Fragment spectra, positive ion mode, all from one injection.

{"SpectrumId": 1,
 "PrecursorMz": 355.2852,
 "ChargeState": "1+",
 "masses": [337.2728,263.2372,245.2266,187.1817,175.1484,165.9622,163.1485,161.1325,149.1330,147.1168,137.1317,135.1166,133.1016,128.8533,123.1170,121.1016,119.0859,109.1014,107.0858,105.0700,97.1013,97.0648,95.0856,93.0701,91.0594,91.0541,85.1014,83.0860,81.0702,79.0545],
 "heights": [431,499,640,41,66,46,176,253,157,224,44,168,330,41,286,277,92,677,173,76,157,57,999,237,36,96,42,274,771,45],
 "annotation": ["C21H37O3+","C18H31O+","C18H29+","","C13H19+","","C12H19+","C12H17+","C11H17+","C11H15+","C10H17+","C10H15+","C10H13+","","C9H15+","C9H13+","C9H11+","C8H13+","C8H11+","C8H9+","C7H13+","C6H9O+","C7H11+","C7H9+","","C7H7+","C6H13+","C6H11+","C6H9+","C6H7+"]}
Assignment: Ion C21H39O4+, likely [M+H]+ of C21H38O4; structure open. Confidence 0.94. Eluted at 16.3 min.

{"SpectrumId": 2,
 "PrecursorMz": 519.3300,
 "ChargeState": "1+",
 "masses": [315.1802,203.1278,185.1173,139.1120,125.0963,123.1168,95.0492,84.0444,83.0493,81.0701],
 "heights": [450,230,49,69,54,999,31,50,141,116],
 "annotation": ["C16H27O6+","C10H19O4+","C10H17O3+","C9H15O+","C8H13O+","C9H15+","","C4H6NO+","C5H7O+","C6H9+"]}
Assignment: Tentative composition C25H47N2O9+. Confidence 0.51. Eluted at 16.9 min.

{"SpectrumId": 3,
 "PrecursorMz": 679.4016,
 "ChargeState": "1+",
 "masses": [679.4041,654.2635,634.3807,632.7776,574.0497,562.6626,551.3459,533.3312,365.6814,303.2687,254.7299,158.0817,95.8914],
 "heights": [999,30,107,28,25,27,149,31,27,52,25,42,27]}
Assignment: Mass differences fit CH3NO to 634.3807. Low-mass fragments fit 158.0817 C7H12NO3+. No formula scored well. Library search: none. Eluted at 16.9 min.

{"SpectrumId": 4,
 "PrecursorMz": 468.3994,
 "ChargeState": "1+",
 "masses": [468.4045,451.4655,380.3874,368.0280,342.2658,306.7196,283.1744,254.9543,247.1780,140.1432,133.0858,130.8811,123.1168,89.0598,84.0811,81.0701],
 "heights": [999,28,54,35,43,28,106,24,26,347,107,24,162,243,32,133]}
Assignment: Low-mass fragments fit 140.1432 C9H18N+, 123.1168 C9H15+, 89.0598 C4H9O2+, 84.0811 C5H10N+, 81.0701 C6H9+. Commonly read as 89.0598 (polyethylene glycol unit), though other structures fit. No formula scored well. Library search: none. Eluted at 17.1 min.

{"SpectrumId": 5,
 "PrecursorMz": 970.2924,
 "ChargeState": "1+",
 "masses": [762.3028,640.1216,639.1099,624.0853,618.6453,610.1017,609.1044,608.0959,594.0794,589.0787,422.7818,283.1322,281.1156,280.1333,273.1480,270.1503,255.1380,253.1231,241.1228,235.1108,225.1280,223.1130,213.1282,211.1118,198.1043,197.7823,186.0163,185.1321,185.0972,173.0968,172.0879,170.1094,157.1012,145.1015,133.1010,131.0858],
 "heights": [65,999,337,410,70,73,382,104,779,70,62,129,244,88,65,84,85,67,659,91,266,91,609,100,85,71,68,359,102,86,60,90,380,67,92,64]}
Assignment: Low-mass fragments fit 157.1012 C12H13+, 145.1015 C11H13+, 133.1010 C10H13+, 131.0858 C10H11+. No formula scored well. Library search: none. Eluted at 17.1 min.

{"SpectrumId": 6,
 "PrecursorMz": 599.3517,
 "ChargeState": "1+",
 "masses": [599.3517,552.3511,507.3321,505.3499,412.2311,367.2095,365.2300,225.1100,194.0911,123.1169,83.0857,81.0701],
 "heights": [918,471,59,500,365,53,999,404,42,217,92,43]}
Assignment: Low-mass fragments fit 123.1169 C9H15+, 83.0857 C6H11+. No formula scored well. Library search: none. Eluted at 17.2 min.

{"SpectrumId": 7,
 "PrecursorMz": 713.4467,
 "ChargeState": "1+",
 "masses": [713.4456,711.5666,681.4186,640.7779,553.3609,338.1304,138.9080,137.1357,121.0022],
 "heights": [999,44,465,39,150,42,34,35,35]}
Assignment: Mass differences fit CH4O to 681.4186. Ranked ion formulas (unconfirmed): C38H65O12+ 0.25. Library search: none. Eluted at 17.3 min.

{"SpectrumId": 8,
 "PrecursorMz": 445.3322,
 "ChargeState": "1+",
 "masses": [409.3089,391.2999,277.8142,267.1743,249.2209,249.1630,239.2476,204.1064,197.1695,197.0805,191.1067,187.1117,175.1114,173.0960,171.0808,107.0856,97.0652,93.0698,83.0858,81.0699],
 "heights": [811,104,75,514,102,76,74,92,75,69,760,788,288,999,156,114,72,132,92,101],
 "annotation": ["C28H41O2+","C28H39O+","","","C17H29O+","","","","","C10H13O4+","C12H15O2+","C13H15O+","C12H15O+","C12H13O+","C12H11O+","C8H11+","C6H9O+","C7H9+","C6H11+","C6H9+"]}
Assignment: Tentative composition C28H45O4+. Confidence 0.65. Eluted at 17.3 min.
Structure candidates for C28H44O4 [M+H]+, most likely first: Strophasterol B, CC(C)C(C)CC1CCC(C2(C)CCC3=C(C2=O)C(O)C2OC24CC(O)CCC34C)C1C 8%; CCCC(C)C1OC1C(C)C1CCC2C1(C)CCC1C23C=CC2(CC(O)CCC12C)OO3 4%; something else 88%

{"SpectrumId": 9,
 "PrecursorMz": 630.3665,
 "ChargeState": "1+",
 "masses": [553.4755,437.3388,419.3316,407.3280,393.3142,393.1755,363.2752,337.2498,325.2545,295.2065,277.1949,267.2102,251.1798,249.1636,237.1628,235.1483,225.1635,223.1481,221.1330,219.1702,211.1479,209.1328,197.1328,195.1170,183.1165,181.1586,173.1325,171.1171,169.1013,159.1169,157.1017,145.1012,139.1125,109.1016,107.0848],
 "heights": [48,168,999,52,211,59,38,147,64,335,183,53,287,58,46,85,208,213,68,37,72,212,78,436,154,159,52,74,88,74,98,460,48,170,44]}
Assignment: Low-mass fragments fit 173.1325 C13H17+, 171.1171 C13H15+, 169.1013 C13H13+, 159.1169 C12H15+, 157.1017 C12H13+, 145.1012 C11H13+, 109.1016 C8H13+. No formula scored well. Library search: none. Eluted at 17.4 min.

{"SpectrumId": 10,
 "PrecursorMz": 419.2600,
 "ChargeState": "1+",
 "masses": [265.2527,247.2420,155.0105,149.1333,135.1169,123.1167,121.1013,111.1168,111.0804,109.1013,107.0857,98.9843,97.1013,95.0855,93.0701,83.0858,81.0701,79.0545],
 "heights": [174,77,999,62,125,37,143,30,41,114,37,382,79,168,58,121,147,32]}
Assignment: Low-mass fragments fit 149.1333 C11H17+, 135.1169 C10H15+, 121.1013 C9H13+, 109.1013 C8H13+, 97.1013 C7H13+, 95.0855 C7H11+, 93.0701 C7H9+, 83.0858 C6H11+, 81.0701 C6H9+. No formula scored well. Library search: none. Eluted at 17.5 min.

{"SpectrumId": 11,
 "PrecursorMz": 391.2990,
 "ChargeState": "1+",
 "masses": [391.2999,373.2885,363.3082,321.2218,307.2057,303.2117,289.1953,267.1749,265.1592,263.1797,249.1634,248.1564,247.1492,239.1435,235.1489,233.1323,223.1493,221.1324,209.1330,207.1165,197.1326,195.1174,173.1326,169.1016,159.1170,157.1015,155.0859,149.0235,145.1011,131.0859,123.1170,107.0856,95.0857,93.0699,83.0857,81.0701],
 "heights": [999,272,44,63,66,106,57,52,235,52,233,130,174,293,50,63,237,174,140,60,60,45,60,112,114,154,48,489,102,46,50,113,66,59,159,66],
 "annotation": ["C28H39O+ precursor","C28H37+","","C23H29O+","C22H27O+","C23H27+","C22H25+","C19H23O+","C19H21O+","C20H23+","C19H21+","C19H20+•","C19H19+","C17H19O+","C18H19+","C18H17+","C17H19+","C17H17+","C16H17+","C16H15+","C15H17+","C15H15+","C13H17+","C13H13+","C12H15+","C12H13+","C12H11+","","C11H13+","C10H11+","C9H15+","C8H11+","C7H11+","C7H9+","C6H11+","C6H9+"]}
Assignment: Tentative composition C28H39O+. This ion alone may not settle the call. Confidence 0.89. Eluted at 17.6 min.

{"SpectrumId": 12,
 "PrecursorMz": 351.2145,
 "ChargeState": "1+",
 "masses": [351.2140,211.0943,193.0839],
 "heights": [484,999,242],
 "annotation": ["C18H32NaO5+ precursor","C9H16NaO4+","C9H14NaO3+"]}
Assignment: Tentative composition C18H32NaO5+. Confidence 0.88. Eluted at 17.6 min.

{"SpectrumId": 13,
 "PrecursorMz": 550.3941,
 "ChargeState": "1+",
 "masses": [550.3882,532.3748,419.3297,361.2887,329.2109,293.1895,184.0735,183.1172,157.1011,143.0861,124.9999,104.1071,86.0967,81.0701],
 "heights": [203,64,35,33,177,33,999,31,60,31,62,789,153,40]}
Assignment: Low-mass fragments fit 157.1011 C12H13+, 104.1071 C5H14NO+, 86.0967 C5H12N+. Commonly read as 104.1071 (choline), though other structures fit. No formula scored well. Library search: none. Eluted at 17.8 min.

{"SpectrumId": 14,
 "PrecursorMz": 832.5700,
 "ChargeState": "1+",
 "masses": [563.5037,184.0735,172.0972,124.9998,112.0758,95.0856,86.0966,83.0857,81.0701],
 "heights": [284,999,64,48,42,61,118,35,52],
 "annotation": ["C36H67O4+","C5H15NO4P+","C8H14NO3+","C2H6O4P+","C6H10NO+","C7H11+","C5H12N+","","C6H9+"]}
Assignment: Ion C44H83NO11P+, likely [M+H]+ of C44H82NO11P; structure open. Confidence 0.72. Eluted at 17.9 min.
Structure candidates for C44H82NO11P [M+H]+, most likely first: p-isopgf2-pc, CCCCCCCCCCCCCCCC(=O)OCC(COP(=O)([O-])OCC[N+](C)(C)C)OC(=O)CCCC=CCC1C(O)CC(O)C1C=CC(O)CCCCC 10%; something else 90%

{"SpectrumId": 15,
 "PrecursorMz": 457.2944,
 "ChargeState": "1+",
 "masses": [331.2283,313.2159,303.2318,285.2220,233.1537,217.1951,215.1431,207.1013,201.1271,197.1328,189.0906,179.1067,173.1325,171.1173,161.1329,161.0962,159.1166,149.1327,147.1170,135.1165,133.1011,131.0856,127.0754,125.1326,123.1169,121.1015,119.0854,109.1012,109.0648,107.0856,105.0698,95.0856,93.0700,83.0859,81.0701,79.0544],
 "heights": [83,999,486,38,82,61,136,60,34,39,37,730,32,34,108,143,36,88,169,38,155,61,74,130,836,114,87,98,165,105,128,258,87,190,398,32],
 "annotation": ["C21H31O3+","C21H29O2+","C20H31O2+","","C15H21O2+","C16H25+","C15H19O+","C12H15O3+","","","","C11H15O2+","","","C12H17+","C11H13O+","","C11H17+","C11H15+","","C10H13+","C10H11+","C7H11O2+","C9H17+","C9H15+","C9H13+","C9H11+","C8H13+","C7H9O+","C8H11+","C8H9+","C7H11+","C7H9+","C6H11+","C6H9+",""]}
Assignment: Tentative composition C28H41O5+. Confidence 0.55. Eluted at 18.0 min.

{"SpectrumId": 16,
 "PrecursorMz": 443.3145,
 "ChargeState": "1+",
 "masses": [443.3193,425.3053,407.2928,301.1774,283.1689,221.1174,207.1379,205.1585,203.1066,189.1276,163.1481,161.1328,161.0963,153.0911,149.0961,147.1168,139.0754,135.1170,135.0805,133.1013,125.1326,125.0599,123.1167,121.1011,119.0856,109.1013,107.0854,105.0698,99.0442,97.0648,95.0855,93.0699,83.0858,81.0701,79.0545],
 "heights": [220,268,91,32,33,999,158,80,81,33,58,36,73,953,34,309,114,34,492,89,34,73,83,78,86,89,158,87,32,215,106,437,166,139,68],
 "annotation": ["C28H43O4+ precursor","C28H41O3+","C28H39O2+","","","C13H17O3+","C13H19O2+","C14H21O+","C13H15O2+","","C12H19+","","C11H13O+","C9H13O2+","","C11H15+","C8H11O2+","","C9H11O+","C10H13+","","C7H9O2+","C9H15+","C9H13+","C9H11+","C8H13+","C8H11+","C8H9+","","C6H9O+","C7H11+","C7H9+","C6H11+","C6H9+","C6H7+"]}
Assignment: Ion C28H43O4+, likely [M+H]+ of C28H42O4; structure open. Confidence 0.71. Eluted at 18.2 min.

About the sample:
Species: Fusarium culmorum
Mass spectrometer: Q-Exactive
Preparation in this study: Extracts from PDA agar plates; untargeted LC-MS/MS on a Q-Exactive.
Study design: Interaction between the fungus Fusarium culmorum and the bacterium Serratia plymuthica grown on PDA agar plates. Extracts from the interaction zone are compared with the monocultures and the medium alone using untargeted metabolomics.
Treatment: monoculture
Medium: PDA agar
Study: Fusarium - Serratia Interaction
